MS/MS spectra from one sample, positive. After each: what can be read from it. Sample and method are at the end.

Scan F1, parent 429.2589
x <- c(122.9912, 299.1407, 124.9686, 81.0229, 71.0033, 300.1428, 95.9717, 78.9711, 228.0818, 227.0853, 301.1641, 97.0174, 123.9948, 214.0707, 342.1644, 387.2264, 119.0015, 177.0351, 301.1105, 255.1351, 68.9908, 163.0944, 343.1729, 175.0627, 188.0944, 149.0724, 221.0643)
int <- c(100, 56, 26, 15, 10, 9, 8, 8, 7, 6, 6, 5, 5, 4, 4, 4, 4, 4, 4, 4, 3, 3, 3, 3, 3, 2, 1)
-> Tentative composition C24H38NaO5+. This ion alone may not settle the call. Much of the strong signal is not assigned to this ion. It comes off at 3.4 min.

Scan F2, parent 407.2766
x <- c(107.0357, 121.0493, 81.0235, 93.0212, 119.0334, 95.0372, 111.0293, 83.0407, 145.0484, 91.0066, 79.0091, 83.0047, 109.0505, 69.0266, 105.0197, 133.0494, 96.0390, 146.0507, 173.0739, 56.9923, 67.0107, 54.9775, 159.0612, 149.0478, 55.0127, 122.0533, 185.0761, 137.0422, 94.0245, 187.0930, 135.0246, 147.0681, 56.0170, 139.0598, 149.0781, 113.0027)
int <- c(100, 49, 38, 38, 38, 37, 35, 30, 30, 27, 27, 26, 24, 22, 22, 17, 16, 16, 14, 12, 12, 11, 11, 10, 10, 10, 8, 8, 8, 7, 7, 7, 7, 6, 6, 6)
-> Tentative composition C24H39O5+. A better scan would help confirm this. Much of the strong signal is not assigned to this ion. It comes off at 3.4 min.

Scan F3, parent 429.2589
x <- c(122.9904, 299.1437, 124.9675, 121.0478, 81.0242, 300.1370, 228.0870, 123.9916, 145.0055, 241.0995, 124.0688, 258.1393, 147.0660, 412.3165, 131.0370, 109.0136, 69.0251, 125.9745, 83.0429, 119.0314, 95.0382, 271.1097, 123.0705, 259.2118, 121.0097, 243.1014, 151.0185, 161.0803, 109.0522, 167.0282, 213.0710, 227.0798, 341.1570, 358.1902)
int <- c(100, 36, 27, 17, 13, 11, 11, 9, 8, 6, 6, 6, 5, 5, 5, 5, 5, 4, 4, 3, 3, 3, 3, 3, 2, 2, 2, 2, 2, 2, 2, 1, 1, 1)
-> Tentative composition C24H38NaO5+. This ion alone may not settle the call. Much of the strong signal is not assigned to this ion. It comes off at 3.4 min.

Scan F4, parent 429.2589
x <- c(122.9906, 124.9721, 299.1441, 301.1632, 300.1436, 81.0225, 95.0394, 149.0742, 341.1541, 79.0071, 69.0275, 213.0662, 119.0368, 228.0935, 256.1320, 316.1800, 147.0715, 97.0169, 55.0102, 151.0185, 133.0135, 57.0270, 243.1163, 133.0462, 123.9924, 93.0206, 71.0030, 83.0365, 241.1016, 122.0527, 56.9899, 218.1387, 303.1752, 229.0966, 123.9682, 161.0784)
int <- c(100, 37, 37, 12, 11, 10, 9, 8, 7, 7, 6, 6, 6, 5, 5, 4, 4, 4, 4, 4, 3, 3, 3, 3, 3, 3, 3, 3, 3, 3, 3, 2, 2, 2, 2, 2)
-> Tentative composition C24H38NaO5+. This ion alone may not settle the call. Much of the strong signal is not assigned to this ion. It comes off at 3.4 min.

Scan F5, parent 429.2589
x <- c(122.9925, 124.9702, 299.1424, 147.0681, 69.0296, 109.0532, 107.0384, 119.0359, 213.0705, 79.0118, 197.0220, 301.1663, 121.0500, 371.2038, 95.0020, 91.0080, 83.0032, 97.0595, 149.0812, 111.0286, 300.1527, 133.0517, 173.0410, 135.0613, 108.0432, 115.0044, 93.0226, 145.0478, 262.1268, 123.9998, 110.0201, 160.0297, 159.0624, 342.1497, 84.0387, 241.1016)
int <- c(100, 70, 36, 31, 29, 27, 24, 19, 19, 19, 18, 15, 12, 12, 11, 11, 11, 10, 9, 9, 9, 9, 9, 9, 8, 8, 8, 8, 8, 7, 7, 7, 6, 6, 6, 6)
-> Tentative composition C24H38NaO5+. This ion alone may not settle the call. Much of the strong signal is not assigned to this ion. It comes off at 3.4 min.

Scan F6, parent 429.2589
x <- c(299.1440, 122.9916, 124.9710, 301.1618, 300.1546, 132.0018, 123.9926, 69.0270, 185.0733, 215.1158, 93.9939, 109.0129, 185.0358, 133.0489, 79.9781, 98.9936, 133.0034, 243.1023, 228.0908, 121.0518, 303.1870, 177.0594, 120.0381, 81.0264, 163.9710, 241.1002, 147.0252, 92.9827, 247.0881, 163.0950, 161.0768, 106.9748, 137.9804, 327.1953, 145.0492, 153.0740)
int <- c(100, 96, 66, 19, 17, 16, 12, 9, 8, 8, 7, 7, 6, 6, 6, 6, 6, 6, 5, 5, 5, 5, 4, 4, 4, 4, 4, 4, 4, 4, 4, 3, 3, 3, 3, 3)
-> Tentative composition C24H38NaO5+. This ion alone may not settle the call. Much of the strong signal is not assigned to this ion. It comes off at 3.4 min.

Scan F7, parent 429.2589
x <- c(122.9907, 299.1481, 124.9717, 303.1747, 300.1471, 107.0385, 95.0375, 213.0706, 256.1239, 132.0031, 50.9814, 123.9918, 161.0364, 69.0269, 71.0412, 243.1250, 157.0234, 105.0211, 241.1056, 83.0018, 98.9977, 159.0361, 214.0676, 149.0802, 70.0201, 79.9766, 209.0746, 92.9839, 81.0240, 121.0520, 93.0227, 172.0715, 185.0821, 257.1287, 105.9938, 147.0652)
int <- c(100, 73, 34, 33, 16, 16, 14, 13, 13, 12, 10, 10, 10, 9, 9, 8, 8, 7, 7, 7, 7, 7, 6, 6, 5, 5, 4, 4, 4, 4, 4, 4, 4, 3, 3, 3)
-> Tentative composition C24H38NaO5+. This ion alone may not settle the call. Much of the strong signal is not assigned to this ion. It comes off at 3.5 min.

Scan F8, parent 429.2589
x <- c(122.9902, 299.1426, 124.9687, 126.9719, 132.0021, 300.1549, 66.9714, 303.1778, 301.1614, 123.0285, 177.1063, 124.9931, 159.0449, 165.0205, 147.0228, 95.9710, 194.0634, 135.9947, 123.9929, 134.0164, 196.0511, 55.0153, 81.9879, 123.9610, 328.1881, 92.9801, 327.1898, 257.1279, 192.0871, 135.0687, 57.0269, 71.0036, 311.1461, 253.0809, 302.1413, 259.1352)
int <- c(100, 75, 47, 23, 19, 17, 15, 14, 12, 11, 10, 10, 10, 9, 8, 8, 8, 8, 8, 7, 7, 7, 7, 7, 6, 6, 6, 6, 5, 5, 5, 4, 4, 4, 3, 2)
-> Tentative composition C24H38NaO5+. This ion alone may not settle the call. Much of the strong signal is not assigned to this ion. It comes off at 3.5 min.

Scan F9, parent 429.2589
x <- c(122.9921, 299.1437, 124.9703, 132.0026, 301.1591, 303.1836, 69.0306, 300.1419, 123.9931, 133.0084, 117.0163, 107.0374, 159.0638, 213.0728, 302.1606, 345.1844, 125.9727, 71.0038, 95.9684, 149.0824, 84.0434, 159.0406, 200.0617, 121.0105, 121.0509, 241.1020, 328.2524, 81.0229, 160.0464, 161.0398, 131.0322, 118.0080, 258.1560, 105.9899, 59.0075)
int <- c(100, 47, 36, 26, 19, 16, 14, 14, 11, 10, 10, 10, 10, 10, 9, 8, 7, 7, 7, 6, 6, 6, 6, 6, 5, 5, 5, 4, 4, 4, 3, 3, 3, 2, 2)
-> Tentative composition C24H38NaO5+. This ion alone may not settle the call. Much of the strong signal is not assigned to this ion. It comes off at 3.5 min.

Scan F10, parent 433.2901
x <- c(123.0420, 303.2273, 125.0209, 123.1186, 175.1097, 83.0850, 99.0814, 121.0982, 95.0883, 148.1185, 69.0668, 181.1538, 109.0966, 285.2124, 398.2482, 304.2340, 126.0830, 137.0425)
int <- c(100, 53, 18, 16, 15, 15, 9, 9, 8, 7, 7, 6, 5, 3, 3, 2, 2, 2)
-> Small ions: 99.0814 C6H11O+, 83.0850 C6H11+. No confident formula. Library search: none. It comes off at 3.5 min.

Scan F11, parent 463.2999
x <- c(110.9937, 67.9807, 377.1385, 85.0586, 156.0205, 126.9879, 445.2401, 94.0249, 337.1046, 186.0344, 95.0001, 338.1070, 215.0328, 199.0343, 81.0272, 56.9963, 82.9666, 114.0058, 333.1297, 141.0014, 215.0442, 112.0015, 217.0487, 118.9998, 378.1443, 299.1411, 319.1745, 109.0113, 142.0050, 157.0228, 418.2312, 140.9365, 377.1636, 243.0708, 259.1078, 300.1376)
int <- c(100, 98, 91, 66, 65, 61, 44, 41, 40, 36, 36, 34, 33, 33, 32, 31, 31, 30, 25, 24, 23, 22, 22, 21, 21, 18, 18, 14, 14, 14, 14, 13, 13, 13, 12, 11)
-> Tentative composition C27H43O6+. A better scan would help confirm this. It comes off at 3.5 min.

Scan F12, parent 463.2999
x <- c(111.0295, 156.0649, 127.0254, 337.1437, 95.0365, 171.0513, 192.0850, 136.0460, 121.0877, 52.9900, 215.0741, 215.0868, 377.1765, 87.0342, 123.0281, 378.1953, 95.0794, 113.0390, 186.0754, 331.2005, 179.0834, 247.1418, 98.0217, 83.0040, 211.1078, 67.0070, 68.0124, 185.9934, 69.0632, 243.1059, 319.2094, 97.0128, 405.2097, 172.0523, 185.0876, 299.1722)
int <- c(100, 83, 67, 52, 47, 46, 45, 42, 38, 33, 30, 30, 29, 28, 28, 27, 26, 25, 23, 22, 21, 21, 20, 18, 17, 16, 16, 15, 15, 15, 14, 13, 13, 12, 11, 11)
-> Tentative composition C27H43O6+. A better scan would help confirm this. Much of the strong signal is not assigned to this ion. It comes off at 3.5 min.

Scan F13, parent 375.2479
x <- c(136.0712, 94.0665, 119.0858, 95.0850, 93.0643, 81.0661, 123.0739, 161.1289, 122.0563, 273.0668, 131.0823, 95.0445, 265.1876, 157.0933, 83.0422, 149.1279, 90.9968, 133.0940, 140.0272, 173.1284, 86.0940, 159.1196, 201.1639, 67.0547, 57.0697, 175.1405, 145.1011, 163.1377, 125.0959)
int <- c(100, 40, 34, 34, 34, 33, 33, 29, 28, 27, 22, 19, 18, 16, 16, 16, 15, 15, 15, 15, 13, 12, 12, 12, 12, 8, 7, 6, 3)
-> Small ions: 145.1011 C11H13+, 119.0858 C9H11+, 94.0665 C6H8N+, 67.0547 C5H7+, 57.0697 C4H9+. No confident formula. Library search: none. It comes off at 3.5 min.

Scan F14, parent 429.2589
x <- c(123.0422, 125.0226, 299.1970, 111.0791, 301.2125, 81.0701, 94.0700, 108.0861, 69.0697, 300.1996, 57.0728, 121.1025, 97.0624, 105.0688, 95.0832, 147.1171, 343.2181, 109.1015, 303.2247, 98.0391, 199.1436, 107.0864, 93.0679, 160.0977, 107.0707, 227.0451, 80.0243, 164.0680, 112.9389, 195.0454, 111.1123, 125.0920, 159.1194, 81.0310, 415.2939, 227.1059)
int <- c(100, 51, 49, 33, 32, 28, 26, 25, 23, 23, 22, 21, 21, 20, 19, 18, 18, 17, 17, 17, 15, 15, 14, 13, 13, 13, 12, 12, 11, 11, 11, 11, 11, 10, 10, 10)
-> Small ions: 147.1171 C11H15+, 121.1025 C9H13+, 109.1015 C8H13+, 107.0864 C8H11+, 81.0701 C6H9+, 69.0697 C5H9+. No confident formula. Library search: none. It comes off at 3.6 min.

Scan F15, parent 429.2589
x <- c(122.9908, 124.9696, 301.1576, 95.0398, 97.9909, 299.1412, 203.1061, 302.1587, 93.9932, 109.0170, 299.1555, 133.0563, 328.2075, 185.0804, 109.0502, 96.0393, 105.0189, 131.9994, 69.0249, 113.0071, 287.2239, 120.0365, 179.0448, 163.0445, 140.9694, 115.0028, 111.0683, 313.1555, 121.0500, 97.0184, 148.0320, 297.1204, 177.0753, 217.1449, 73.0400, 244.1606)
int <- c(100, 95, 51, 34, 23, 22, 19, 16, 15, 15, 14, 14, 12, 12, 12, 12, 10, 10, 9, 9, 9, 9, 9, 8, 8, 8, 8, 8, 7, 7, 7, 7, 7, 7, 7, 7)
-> Small ions: 115.0028 C4H3O4+, 73.0400 C2H5N2O+. No confident formula. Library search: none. It comes off at 3.6 min.

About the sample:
Study organism: Marine sponges, algae and tunicates
Study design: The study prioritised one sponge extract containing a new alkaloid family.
Run details: extract: n-BuOH partition of EtOH extract; material: marine sponge n-BuOH extract; method: UPLC-QTOF MS/MS, Agilent 6545
Data set: Marine Specimens Lab
Repository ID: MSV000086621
